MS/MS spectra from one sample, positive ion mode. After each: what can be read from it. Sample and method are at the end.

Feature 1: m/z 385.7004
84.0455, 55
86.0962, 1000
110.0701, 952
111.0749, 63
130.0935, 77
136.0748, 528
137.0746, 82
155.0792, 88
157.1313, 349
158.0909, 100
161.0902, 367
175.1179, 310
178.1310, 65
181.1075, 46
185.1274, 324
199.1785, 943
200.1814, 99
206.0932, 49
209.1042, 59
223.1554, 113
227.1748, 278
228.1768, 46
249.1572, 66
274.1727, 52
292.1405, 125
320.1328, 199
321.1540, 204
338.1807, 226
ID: By mass alone: 158.0909 C6H12N3O2+, 110.0701 C5H8N3+, 86.0962 C5H12N+. It comes off at 3.0 min.

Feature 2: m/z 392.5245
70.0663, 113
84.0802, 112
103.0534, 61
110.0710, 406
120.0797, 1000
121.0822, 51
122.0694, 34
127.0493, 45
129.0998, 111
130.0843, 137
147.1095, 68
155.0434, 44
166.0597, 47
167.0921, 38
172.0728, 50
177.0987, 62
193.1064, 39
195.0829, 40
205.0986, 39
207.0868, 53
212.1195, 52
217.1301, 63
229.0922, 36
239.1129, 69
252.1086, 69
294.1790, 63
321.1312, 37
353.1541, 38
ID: By mass alone: 103.0534 C8H7+, 84.0802 C5H10N+. It comes off at 3.0 min.

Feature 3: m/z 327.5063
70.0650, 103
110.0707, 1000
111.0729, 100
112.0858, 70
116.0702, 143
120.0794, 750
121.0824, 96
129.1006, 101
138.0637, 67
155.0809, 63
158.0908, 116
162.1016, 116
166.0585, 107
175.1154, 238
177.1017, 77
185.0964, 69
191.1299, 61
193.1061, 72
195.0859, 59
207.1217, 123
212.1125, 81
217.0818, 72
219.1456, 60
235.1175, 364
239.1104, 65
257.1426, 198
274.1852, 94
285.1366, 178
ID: By mass alone: 116.0702 C5H10NO2+, 112.0858 C5H10N3+, 70.0650 C4H8N+. It comes off at 3.0 min.

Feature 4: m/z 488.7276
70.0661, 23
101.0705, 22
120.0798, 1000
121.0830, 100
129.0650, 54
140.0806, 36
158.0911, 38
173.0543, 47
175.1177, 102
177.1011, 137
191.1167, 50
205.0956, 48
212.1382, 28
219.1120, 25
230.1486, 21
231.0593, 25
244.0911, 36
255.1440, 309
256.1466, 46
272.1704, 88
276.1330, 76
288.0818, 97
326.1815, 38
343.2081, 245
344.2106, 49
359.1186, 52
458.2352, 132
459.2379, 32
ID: By mass alone: 129.0650 C5H9N2O2+. It comes off at 3.0 min.

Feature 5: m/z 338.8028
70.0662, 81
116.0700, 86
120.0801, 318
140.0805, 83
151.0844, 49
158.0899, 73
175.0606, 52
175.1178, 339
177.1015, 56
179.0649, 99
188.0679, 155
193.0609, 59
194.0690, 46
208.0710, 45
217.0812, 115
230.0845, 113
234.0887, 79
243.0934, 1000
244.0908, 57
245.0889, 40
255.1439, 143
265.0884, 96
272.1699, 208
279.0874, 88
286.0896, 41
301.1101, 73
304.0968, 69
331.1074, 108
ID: By mass alone: 116.0700 C5H10NO2+. It comes off at 3.0 min.

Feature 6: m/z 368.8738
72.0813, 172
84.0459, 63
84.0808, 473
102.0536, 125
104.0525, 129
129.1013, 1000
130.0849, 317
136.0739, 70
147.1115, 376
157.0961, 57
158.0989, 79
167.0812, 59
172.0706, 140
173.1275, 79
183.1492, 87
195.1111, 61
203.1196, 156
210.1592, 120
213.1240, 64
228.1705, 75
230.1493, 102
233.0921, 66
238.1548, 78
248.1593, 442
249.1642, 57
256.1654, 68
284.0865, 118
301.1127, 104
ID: By mass alone: 147.1115 C6H15N2O2+, 102.0536 C4H8NO2+, 84.0808 C5H10N+. It comes off at 3.0 min.

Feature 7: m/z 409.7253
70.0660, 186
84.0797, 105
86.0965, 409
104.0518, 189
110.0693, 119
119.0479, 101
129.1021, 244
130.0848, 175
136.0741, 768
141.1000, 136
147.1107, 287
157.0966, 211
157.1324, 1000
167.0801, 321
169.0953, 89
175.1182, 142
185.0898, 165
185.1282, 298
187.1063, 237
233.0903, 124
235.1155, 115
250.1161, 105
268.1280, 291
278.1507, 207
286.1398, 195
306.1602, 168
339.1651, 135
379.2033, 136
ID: By mass alone: 86.0965 C5H12N+, 84.0797 C5H10N+. It comes off at 3.0 min.

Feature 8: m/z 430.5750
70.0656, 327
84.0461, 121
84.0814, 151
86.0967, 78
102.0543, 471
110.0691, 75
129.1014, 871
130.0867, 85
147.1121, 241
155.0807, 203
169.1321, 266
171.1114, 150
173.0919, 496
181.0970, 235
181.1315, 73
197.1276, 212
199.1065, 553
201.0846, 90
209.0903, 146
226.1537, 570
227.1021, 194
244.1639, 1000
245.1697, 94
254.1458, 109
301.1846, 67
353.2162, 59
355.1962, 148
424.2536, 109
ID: By mass alone: 155.0807 C7H11N2O2+, 147.1121 C6H15N2O2+, 102.0543 C4H8NO2+, 86.0967 C5H12N+. It comes off at 3.0 min.

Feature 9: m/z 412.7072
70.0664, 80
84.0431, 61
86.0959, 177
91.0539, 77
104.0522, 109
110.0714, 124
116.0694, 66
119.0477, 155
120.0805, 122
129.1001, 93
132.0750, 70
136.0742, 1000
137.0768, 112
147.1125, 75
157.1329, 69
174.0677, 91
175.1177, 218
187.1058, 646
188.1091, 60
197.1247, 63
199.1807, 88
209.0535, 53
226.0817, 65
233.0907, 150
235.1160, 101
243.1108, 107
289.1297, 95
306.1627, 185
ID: By mass alone: 157.1329 C8H17N2O+, 116.0694 C5H10NO2+, 91.0539 C7H7+, 86.0959 C5H12N+, 84.0431 C4H6NO+. It comes off at 3.1 min.

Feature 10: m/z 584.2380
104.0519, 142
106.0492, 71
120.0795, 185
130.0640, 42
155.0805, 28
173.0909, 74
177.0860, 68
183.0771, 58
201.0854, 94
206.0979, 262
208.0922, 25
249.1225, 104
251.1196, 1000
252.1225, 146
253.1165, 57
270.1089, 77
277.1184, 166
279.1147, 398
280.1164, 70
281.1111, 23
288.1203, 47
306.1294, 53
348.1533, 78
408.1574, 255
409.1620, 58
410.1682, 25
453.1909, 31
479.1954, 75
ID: By mass alone: 173.0909 C7H13N2O3+, 106.0492 C3H8NO3+. It comes off at 3.1 min.

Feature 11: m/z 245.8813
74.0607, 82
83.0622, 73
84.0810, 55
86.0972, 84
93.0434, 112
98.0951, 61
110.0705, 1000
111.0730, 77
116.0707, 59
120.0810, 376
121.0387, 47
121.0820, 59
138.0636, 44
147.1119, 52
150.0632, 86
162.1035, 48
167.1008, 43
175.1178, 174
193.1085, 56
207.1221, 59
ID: Not annotated. It comes off at 3.1 min.

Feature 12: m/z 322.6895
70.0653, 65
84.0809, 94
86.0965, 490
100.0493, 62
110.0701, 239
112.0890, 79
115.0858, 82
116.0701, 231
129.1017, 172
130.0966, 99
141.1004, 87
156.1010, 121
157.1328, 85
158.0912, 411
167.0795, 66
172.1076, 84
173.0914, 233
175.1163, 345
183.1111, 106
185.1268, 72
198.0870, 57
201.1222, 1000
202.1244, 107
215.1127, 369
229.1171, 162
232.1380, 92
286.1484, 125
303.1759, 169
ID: By mass alone: 116.0701 C5H10NO2+, 115.0858 C5H11N2O+, 110.0701 C5H8N3+, 100.0493 C3H6N3O+, 86.0965 C5H12N+, 84.0809 C5H10N+, 70.0653 C4H8N+. It comes off at 3.1 min.

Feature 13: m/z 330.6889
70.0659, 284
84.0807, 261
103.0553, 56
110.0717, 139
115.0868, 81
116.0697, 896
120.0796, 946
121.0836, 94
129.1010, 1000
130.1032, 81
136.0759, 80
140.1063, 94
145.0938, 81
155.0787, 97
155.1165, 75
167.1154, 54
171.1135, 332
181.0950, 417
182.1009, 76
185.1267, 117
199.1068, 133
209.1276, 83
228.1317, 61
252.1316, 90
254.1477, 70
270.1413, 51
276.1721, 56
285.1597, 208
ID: By mass alone: 116.0697 C5H10NO2+, 84.0807 C5H10N+. It comes off at 3.1 min.

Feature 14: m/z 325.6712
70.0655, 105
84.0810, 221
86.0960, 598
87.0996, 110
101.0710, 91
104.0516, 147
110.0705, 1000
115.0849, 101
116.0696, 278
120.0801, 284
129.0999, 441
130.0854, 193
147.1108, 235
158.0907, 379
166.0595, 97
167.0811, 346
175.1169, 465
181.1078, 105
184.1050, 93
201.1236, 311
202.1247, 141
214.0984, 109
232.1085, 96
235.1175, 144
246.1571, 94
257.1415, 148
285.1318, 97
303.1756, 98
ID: By mass alone: 116.0696 C5H10NO2+, 110.0705 C5H8N3+, 101.0710 C4H9N2O+, 86.0960 C5H12N+, 84.0810 C5H10N+, 70.0655 C4H8N+. It comes off at 3.1 min.

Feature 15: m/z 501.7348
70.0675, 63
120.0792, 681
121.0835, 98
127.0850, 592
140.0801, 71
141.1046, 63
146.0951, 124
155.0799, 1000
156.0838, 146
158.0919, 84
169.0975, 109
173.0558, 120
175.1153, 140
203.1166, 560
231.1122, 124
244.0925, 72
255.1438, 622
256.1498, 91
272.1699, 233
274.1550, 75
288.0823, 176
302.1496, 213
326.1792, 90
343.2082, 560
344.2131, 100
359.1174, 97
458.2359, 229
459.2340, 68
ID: By mass alone: 146.0951 C10H12N+. It comes off at 3.1 min.

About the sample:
Source given for the study: food metagenome
Acquired on: maXis
Study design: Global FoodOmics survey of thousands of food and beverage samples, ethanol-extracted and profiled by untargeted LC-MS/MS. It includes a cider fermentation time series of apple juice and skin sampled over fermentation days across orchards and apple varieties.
Material: food
Method: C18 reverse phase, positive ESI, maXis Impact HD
Extract: ethanol-water
Title: GFOP - Food - Plate1-26;28
Tags: Food, Global FoodOmics, GFOP, Beverage
Repository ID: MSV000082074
